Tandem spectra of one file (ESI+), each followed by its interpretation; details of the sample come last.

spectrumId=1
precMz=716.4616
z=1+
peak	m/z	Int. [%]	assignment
1	86.0972	24	C5H12N+
2	122.8944	12
3	162.9557	79	C2H5KO4P+
4	184.0739	100
5	185.0193	14
6	226.0387	12
7	331.6908	12
8	580.5027	32
9	657.3864	50
Interpretation: A weak lead: PC 28:0, C36H72NO8P, [M+K]+. Confidence 0.60. RT 421 s. CE 25.

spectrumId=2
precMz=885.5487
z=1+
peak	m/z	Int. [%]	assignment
1	81.0703	15	C6H9+
2	83.0861	9	C6H11+
3	91.0549	12	C7H7+
4	95.0861	21	C7H11+
5	109.1017	13	C8H13+
6	119.0862	15	C9H11+
7	121.1015	12	C9H13+
8	133.1015	8	C10H13+
9	135.1172	9	C10H15+
10	203.1796	14	C15H23+
11	269.2259	15
12	287.2368	8
13	339.2892	100
14	625.5198	90
Interpretation: Ion formula C47H82O13P+; adduct and structure open. Confidence 0.99. RT 433 s. CE 25.

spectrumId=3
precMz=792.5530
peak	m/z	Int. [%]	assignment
1	86.0968	4	C5H12N+
2	184.0734	100	C5H15NO4P+
3	580.4230	4
4	580.5014	6
Interpretation: Tentative composition C45H79NO8P+. Confidence 0.85. RT 435 s. CE 25.

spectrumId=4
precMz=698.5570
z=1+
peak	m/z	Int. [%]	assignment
1	119.0856	21	C9H11+
2	193.8070	5
3	250.2536	12	C17H32N+
4	262.2534	100	C18H32N+
5	280.2628	10
6	336.6680	5
7	500.4840	8	C34H62NO+
8	505.9725	6
9	518.4926	11
Interpretation: A weak lead: HexCer 34:2;O2, C40H75NO8, [M+H]+. Confidence 0.61. RT 450 s. CE 25.

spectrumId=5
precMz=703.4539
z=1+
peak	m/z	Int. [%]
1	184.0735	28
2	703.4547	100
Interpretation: Tentative formulas, best first: C42H64NaO7+ (81% of fragment height). RT 463 s. CE 25.

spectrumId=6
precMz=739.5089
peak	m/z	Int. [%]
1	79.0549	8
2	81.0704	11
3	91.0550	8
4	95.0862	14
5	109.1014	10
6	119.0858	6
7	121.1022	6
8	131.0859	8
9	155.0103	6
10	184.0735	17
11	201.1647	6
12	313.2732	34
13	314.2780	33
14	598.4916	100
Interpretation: Ion formula C41H73NO8P+; adduct and structure open. The selected precursor is its M+1 isotope peak. Confidence 0.93. RT 473 s. CE 25.

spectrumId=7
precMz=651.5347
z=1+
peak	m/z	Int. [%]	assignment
1	79.0550	23	C6H7+
2	81.0706	35	C6H9+
3	83.0863	15	C6H11+
4	85.1019	25	C6H13+
5	91.0549	32	C7H7+
6	93.0705	21	C7H9+
7	95.0862	43	C7H11+
8	97.1016	13	C7H13+
9	105.0704	21	C8H9+
10	109.1016	20	C8H13+
11	117.0703	14	C9H9+
12	119.0859	21	C9H11+
13	131.0858	24	C10H11+
14	651.5352	100	C43H71O4+ precursor
Interpretation: Tentative composition C43H71O4+. RT 478 s. CE 25.

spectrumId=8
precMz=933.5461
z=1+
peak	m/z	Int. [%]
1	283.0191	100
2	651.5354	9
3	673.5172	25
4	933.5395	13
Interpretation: Ion formula C49H83NaO13P+; adduct and structure open. RT 478 s. CE 25.

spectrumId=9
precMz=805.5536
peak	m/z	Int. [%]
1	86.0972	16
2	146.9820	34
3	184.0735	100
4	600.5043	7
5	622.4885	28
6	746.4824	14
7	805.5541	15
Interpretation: Ion formula C44H80NNaO8P+; adduct and structure open. Class: Glycerophospholipids. The selected precursor is its M+1 isotope peak. Confidence 0.92. RT 485 s. CE 25.

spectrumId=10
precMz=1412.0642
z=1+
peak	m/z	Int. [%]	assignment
1	86.0971	4	C5H12N+
2	184.0735	100	C5H15NO4P+
3	706.5380	16
Interpretation: Tentative composition C76H153N2O16P2+. Confidence 0.51. RT 494 s. CE 25.

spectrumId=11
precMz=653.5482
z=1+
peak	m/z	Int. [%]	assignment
1	79.0550	13	C6H7+
2	81.0706	29	C6H9+
3	83.0862	14	C6H11+
4	85.1018	13	C6H13+
5	91.0549	21	C7H7+
6	93.0705	17	C7H9+
7	95.0861	38	C7H11+
8	97.1017	15	C7H13+
9	105.0705	14	C8H9+
10	109.1017	19	C8H13+
11	117.0702	13	C9H9+
12	119.0859	15	C9H11+
13	131.0857	17	C10H11+
14	653.5505	100	C43H73O4+ precursor
Interpretation: Tentative composition C43H73O4+. Confidence 0.88. RT 494 s. CE 25.

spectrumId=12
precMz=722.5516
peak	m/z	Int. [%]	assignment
1	79.0550	9	C6H7+
2	81.0706	11	C6H9+
3	91.0549	10	C7H7+
4	93.0705	11	C7H9+
5	95.0861	11	C7H11+
6	107.0859	8	C8H11+
7	119.0859	9	C9H11+
8	121.1015	9	C9H13+
9	129.0549	8	C6H9O3+
10	131.0857	12	C10H11+
11	266.2843	11
12	359.2581	71	C21H36NaO3+
13	364.2611	37
14	722.5541	100	C40H77NNaO8+ precursor
Interpretation: A weak lead: HexCer 34:1;O2, C40H77NO8, [M+Na]+. Another ion of the same compound would help confirm this. Confidence 0.52. The spectrum may be mixed. RT 507 s. CE 25.

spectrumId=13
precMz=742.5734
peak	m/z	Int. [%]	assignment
1	86.0971	5	C5H12N+
2	184.0735	100	C5H15NO4P+
Interpretation: Likely the lipid PC O-34:3 (C42H80NO7P, [M+H]+). Confidence 0.85. RT 510 s. CE 25.

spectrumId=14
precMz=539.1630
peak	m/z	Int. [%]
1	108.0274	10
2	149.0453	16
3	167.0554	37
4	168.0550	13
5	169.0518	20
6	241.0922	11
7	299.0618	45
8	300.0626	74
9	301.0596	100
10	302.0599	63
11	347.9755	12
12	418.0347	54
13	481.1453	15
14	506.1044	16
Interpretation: Low-mass fragments fit 169.0518 C9H5N4+, 149.0453 C5H9O5+. RT 518 s. CE 25.

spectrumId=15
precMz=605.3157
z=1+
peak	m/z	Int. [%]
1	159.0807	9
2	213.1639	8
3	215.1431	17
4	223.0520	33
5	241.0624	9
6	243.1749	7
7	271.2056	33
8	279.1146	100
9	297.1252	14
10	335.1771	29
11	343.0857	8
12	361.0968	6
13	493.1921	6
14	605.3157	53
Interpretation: Likely Bis (2,4-di-tert-butylphenyl) pentaerythritol diphosphite, CC(C)(C)c1ccc(OP2OCC3(CO2)COP(Oc2ccc(C(C)(C)C)cc2C(C)(C)C)OC3)c(C(C)(C)C)c1 (C33H50O6P2, [M+H]+). RT 525 s. CE 25.

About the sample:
Acquired on: Thermo Q Exactive Orbitrap
This injection: method: positive ion mode; run type: pooled QC; sample source: Renal cancer cells (RCC4) Factor Value[Ion; material: Renal cancer cells (RCC4); chromatography: Reversed phase; ACQUITY UPLC CSH C18 (150 x 2.1mm,1.7um)
Title: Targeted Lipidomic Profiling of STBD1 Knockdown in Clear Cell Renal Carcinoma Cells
